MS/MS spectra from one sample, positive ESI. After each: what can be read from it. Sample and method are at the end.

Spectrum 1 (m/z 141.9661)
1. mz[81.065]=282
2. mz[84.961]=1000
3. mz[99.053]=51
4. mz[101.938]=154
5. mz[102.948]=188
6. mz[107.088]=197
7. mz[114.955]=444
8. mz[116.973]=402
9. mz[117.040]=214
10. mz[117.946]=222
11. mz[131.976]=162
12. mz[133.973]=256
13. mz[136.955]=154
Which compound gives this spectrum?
Losses from the precursor: HCN to 114.955. Elutes at 11.3 min.

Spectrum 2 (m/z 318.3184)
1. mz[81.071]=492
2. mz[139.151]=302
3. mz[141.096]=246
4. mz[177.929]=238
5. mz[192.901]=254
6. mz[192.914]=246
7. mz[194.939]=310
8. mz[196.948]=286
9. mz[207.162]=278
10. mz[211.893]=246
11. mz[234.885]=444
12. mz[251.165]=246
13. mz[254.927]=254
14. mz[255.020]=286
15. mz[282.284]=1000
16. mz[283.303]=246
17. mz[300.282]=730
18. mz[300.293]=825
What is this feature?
Ion formula probably C22H40N+. A better scan would help confirm this. Much of the strong signal is not assigned to this ion. Elutes at 12.8 min.

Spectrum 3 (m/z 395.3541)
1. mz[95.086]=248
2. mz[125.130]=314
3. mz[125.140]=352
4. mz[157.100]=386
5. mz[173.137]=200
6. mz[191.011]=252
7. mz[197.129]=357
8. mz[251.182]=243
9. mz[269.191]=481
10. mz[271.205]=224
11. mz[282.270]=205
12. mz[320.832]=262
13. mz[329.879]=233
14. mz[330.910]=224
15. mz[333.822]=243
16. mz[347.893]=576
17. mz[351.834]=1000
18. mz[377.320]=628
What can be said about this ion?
Small ions: 95.086 C7H11+. Elutes at 13.7 min.

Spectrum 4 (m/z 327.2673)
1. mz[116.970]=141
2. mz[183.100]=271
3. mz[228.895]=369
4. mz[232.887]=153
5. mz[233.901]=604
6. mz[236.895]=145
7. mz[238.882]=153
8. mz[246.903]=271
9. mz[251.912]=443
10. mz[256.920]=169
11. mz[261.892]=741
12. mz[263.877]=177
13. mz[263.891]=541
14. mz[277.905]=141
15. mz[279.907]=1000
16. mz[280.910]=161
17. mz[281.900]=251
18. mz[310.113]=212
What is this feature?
Not annotated. Elutes at 14.6 min.

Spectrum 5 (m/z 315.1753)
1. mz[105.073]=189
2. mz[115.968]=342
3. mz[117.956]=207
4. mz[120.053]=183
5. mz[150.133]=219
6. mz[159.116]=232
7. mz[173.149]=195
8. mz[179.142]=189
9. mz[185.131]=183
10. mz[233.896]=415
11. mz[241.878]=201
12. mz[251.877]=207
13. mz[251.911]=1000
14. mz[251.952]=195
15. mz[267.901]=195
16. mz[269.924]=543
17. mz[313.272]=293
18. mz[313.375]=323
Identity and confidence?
Unknown. Elutes at 14.6 min.

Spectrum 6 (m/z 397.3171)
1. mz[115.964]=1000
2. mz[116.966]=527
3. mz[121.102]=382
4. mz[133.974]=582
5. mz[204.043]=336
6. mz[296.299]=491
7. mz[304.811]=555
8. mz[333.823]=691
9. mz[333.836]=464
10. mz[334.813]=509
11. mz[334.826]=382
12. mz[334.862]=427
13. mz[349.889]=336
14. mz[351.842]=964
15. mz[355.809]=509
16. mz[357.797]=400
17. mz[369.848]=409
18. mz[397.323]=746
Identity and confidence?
Small ions: 121.102 C9H13+. Elutes at 14.6 min.

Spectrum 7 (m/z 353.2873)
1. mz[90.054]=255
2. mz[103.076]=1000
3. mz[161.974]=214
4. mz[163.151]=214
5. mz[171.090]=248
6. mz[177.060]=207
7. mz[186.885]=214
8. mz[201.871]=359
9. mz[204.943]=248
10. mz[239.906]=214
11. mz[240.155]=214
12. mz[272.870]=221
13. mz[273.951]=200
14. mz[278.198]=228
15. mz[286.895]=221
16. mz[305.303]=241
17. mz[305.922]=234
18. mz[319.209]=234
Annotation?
Small ions: 90.054 C3H8NO2+. Elutes at 14.7 min.

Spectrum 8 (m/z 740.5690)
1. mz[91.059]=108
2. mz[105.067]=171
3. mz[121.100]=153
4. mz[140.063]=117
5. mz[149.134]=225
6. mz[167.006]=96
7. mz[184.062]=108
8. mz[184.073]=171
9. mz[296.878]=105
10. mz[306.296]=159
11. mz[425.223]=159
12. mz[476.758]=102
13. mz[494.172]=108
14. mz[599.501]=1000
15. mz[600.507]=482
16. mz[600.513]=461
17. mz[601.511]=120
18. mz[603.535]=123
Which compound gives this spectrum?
Small ions: 149.134 C11H17+. Elutes at 14.7 min.

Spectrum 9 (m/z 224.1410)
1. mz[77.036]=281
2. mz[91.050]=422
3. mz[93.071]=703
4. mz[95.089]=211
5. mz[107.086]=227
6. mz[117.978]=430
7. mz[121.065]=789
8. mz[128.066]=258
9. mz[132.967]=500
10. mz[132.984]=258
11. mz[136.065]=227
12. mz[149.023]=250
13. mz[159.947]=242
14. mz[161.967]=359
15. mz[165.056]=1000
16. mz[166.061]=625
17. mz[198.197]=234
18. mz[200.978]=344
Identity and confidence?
Small ions: 93.071 C7H9+. Elutes at 15.1 min.

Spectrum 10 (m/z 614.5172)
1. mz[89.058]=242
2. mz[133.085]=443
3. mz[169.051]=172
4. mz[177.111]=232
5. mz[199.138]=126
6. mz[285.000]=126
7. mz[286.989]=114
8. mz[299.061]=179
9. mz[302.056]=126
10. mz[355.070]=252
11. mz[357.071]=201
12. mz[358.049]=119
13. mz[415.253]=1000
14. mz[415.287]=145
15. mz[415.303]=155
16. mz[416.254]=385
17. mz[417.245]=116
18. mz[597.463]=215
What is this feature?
Small ions: 89.058 C4H9O2+. Elutes at 15.1 min.

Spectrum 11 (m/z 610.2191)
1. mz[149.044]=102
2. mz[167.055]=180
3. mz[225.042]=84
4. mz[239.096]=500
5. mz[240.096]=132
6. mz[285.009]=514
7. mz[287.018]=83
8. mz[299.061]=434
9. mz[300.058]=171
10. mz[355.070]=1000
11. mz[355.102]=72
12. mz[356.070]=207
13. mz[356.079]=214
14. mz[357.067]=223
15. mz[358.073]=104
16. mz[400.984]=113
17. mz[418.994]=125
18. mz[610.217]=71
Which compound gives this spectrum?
Likely siloxane background ion. Confidence 0.95. Elutes at 15.3 min.

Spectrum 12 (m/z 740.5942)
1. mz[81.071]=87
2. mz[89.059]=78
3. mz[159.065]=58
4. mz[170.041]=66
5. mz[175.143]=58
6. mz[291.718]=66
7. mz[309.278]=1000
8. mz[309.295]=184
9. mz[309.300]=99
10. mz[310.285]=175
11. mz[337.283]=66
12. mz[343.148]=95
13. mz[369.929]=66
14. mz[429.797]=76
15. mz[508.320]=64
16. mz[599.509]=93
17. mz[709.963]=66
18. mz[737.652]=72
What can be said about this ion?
Small ions: 89.059 C4H9O2+, 81.071 C6H9+. Elutes at 15.9 min.

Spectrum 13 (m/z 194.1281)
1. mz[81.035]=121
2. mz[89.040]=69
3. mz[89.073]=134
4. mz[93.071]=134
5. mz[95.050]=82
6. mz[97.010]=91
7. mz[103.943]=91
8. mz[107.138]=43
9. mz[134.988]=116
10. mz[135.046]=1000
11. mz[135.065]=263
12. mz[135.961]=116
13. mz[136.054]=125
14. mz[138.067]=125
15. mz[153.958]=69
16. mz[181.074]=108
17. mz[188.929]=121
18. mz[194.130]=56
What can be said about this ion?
Small ions: 93.071 C7H9+. Elutes at 20.1 min.
